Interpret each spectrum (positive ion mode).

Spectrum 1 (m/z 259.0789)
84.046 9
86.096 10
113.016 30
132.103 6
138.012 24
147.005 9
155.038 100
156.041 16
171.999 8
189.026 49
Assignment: Likely N=C(N)CCSCc1csc(N=C(N)N)n1 (C8H14N6S2, [M+H]+). Class: Azoles. Retention 0.7 min.
Ranked candidates for C8H14N6S2 [M+H]+: N=C(N)CCSCc1csc(N=C(N)N)n1, p=76%; something else, p=24%

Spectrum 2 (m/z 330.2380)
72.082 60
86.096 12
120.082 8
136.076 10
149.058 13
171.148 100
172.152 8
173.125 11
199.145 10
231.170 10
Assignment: C16H32N3O4+; most likely C16H31N3O4 as [M+H]+. No structure assigned. A better scan would help confirm this. Retention 2.9 min.

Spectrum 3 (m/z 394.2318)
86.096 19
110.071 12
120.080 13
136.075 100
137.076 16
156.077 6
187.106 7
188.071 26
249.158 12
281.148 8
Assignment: C20H32N3O5+; most likely C20H31N3O5 as [M+H]+. No structure assigned. Retention 2.9 min.
Ranked candidates for C20H31N3O5 [M+H]+: Leu-Tyr-Val, CC(C)CC(N)C(=O)NC(Cc1ccc(O)cc1)C(=O)NC(C(=O)O)C(C)C, p=6%; Tyr-Ile-Val, CCC(C)C(NC(=O)C(N)Cc1ccc(O)cc1)C(=O)NC(C(=O)O)C(C)C, p=4%; something else, p=90%

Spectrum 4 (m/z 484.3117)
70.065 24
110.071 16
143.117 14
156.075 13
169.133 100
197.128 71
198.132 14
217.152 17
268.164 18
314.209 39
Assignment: Fragments with one fitting formula: 169.133 C9H17N2O+, 110.071 C5H8N3+, 70.065 C4H8N+. Commonly read as 110.071 (histidine immonium), 70.065 (proline immonium), though other structures fit. No formula scored well. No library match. Retention 3.4 min.

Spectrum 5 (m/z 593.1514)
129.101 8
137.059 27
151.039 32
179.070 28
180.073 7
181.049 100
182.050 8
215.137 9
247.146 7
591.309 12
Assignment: Ion formula probably C27H29O15+. Retention 3.7 min.

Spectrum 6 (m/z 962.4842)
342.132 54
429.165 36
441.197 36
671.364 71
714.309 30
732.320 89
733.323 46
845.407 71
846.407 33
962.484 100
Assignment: No formula scored well. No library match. Retention 3.9 min.

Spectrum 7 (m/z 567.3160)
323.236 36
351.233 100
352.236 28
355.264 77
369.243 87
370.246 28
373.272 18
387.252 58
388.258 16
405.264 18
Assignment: Mass differences fit C6H10O5 to 405.264, C6H12O6 to 387.252. C30H47O10+; most likely C30H46O10 as [M+H]+. No structure assigned. Class: Steroids and steroid derivatives. Retention 4.2 min.

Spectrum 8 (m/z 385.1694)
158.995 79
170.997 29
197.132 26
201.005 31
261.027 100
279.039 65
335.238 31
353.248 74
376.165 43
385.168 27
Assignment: No formula scored well. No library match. Retention 4.4 min.

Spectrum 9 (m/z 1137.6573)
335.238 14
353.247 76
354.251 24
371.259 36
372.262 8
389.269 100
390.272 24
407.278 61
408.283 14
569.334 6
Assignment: C60H97O20+; most likely C30H48O10 as [2M+H]+. No structure assigned. Class: Steroids and steroid derivatives. Another ion of the same compound would help confirm this. Retention 4.4 min.

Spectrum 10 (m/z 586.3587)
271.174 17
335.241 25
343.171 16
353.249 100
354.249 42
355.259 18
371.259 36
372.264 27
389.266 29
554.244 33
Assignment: Composition C30H52NO10+; not identified further. Some main peaks are unassigned, so the spectrum may be mixed. Retention 4.5 min.

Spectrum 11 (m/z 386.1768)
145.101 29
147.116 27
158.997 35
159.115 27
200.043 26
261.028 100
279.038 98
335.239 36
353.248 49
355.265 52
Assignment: Fragments with one fitting formula: 147.116 C11H15+, 145.101 C11H13+. No formula scored well. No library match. Retention 4.7 min.

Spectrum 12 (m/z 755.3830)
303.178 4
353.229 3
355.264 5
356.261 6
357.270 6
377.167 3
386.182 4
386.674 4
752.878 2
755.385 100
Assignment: Composition C36H60NaO15+; not identified further. Another ion of the same compound would help confirm this. Retention 4.7 min.

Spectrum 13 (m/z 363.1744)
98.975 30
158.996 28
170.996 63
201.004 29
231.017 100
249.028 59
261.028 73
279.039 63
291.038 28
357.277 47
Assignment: No formula scored well. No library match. Retention 5.1 min.

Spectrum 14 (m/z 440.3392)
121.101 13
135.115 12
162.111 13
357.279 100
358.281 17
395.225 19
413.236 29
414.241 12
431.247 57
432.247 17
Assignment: Fragments with one fitting formula: 121.101 C9H13+. No formula scored well. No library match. Retention 6.0 min.

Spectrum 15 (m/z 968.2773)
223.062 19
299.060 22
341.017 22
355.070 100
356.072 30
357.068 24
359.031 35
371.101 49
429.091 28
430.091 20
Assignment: Likely siloxane background ion. Retention 10.9 min.

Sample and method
Species: Acinonyx jubatus
Mass spectrometer: maXis
Treatment: beef-only diet
Method: C18 UHPLC, maXis Q-TOF, positive mode
Material: feces
Extract: 50% methanol
Data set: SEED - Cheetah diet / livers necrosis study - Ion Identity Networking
Tags: cheetah, liver, diet, food, fecal
